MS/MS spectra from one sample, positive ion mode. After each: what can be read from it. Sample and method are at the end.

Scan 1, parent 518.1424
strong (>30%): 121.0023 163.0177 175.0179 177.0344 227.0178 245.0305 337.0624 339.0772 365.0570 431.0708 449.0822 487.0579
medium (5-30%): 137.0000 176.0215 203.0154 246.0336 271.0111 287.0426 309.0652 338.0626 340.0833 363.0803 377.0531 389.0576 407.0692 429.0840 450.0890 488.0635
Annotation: Likely metal adduct ion. Confidence 0.58. Eluted at 188 s.

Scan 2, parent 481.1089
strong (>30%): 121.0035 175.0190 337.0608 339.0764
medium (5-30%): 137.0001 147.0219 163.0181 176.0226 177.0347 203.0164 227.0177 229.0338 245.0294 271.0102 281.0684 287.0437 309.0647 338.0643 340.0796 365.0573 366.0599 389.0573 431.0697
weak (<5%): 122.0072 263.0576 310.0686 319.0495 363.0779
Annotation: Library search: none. No formula scored well. Eluted at 194 s.

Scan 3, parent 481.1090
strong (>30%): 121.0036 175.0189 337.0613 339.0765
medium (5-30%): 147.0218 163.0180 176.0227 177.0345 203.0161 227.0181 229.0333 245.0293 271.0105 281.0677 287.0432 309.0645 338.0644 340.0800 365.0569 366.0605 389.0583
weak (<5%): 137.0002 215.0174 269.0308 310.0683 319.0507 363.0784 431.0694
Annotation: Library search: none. No formula scored well. Eluted at 195 s.

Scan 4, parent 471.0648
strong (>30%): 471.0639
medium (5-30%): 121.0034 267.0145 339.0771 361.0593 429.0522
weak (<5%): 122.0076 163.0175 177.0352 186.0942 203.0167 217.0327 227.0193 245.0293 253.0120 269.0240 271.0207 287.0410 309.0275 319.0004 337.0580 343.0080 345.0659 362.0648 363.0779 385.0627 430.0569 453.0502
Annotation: Reads as calcium adduct ion (CaC18H23O10S+). Confidence 0.55. Eluted at 201 s.

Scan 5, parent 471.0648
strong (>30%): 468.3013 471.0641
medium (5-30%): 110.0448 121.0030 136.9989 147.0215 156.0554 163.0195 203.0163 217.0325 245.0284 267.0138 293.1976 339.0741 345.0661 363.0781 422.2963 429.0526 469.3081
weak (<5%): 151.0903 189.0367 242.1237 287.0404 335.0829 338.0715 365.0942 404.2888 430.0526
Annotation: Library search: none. No formula scored well. Precursor loses C2H2O to 429.0526. Low-mass fragments fit 156.0554 C9H6N3+. Eluted at 202 s.

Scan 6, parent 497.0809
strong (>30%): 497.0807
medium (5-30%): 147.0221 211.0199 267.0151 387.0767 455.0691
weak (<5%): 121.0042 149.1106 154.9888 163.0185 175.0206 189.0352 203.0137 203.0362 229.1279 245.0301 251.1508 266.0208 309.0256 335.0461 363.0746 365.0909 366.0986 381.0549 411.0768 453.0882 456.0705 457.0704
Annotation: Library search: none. No formula scored well. Precursor loses C2H2O to 455.0691, CO2 to 453.0882. Eluted at 219 s.

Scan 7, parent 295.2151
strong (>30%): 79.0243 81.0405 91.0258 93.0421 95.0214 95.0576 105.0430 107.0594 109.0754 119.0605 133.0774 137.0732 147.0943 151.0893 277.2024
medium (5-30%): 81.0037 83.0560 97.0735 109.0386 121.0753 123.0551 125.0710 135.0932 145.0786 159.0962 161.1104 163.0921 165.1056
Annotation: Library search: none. No formula scored well. Low-mass fragments fit 121.0753 C7H9N2+, 119.0605 C7H7N2+, 109.0754 C6H9N2+. Eluted at 230 s.

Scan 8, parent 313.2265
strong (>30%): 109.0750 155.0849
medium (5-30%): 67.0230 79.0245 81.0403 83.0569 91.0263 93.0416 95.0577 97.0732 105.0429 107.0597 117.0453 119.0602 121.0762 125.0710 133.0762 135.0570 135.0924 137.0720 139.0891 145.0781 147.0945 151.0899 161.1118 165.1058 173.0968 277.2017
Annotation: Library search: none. No formula scored well. Low-mass fragments fit 155.0849 C12H11+, 133.0762 C8H9N2+, 125.0710 C6H9N2O+, 121.0762 C7H9N2+, 119.0602 C7H7N2+, 107.0597 C6H7N2+. Eluted at 231 s.

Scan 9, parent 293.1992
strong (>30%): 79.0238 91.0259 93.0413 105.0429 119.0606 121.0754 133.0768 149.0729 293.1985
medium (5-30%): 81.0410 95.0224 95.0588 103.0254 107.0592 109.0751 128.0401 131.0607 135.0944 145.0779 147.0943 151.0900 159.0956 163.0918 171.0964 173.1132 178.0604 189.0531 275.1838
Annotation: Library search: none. No formula scored well. Low-mass fragments fit 131.0607 C8H7N2+, 121.0754 C7H9N2+, 119.0606 C7H7N2+. Eluted at 238 s.

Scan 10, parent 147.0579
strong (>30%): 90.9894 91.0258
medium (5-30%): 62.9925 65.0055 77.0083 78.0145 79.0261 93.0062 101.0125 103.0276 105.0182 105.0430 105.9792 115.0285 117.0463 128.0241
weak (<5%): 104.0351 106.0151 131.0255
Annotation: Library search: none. No formula scored well. Precursor loses CH2O to 117.0463. Eluted at 240 s.

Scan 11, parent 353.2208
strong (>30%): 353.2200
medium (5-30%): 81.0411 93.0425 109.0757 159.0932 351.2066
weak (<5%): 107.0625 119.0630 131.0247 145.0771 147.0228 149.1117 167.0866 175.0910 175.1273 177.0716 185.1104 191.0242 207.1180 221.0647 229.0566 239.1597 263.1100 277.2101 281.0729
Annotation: Tentative composition C20H30N2NaO2+. A better scan would help confirm this. Eluted at 242 s.

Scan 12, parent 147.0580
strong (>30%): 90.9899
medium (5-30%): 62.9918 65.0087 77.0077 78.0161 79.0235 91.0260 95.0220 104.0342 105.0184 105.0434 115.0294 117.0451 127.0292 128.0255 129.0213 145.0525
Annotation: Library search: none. No formula scored well. Eluted at 242 s.

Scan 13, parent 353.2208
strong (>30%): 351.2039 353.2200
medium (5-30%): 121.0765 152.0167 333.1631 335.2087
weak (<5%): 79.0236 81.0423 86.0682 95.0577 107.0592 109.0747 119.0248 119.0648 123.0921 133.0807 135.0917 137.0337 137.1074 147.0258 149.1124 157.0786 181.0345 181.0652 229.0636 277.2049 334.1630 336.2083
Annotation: Tentative composition C20H30N2NaO2+. A better scan would help confirm this. Eluted at 244 s.

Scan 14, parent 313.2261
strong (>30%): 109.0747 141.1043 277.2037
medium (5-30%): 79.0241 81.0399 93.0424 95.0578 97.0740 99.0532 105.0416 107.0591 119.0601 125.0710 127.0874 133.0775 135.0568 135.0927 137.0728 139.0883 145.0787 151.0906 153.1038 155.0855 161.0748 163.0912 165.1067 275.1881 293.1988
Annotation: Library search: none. No formula scored well. Precursor loses 2 H2O to 277.2037. Low-mass fragments fit 155.0855 C12H11+, 127.0874 C6H11N2O+, 125.0710 C6H9N2O+, 119.0601 C7H7N2+. Eluted at 244 s.

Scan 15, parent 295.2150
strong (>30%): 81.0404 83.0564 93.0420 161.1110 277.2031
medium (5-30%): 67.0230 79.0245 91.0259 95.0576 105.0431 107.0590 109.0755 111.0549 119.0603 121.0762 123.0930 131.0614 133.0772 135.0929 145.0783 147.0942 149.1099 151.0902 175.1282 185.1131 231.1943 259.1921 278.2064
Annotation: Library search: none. No formula scored well. Precursor loses H2O to 277.2031, 2 H2O to 259.1921. Low-mass fragments fit 121.0762 C7H9N2+, 119.0603 C7H7N2+, 109.0755 C6H9N2+. Eluted at 246 s.

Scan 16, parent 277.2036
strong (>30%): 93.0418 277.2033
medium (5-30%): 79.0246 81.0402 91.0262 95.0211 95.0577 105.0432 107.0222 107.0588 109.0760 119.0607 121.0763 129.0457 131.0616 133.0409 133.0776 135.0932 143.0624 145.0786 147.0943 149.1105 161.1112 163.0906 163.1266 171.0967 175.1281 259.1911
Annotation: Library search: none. No formula scored well. Low-mass fragments fit 121.0763 C7H9N2+, 119.0607 C7H7N2+, 109.0760 C6H9N2+. Eluted at 246 s.

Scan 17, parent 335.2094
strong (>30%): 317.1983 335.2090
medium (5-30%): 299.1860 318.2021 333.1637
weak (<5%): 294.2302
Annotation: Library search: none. Tentative formulas, best first: C17H27N4O3+ (score 0.11, explains 41%). Precursor loses H2O to 317.1983. Eluted at 247 s.

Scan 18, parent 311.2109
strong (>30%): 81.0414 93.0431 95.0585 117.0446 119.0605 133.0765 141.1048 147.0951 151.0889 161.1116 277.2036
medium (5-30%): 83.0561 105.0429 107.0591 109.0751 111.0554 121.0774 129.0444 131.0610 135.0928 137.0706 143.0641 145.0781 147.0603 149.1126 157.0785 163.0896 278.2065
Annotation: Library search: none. No formula scored well. Low-mass fragments fit 133.0765 C8H9N2+, 129.0444 C8H5N2+, 119.0605 C7H7N2+, 117.0446 C7H5N2+, 111.0554 C5H7N2O+. Eluted at 247 s.

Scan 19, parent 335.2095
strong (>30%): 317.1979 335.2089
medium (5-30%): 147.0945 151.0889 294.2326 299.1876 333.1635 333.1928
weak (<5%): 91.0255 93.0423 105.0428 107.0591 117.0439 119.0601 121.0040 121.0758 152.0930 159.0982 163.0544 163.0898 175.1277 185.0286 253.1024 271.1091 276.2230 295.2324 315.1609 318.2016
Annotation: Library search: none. No formula scored well. Precursor loses H2O to 317.1979, 2 H2O to 299.1876. Low-mass fragments fit 121.0758 C7H9N2+, 119.0601 C7H7N2+, 117.0439 C7H5N2+. Eluted at 250 s.

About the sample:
Study organism: Several mushrooms species
Mass spectrometer: impact HD
Study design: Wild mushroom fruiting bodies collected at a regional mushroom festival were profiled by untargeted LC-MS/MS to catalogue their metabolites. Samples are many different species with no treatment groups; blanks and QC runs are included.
Extract: methanol
Setting: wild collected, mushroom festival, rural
Material: mushroom fruiting body tissue
Title: Mount Pisgah Mushrooms 2019 Samples
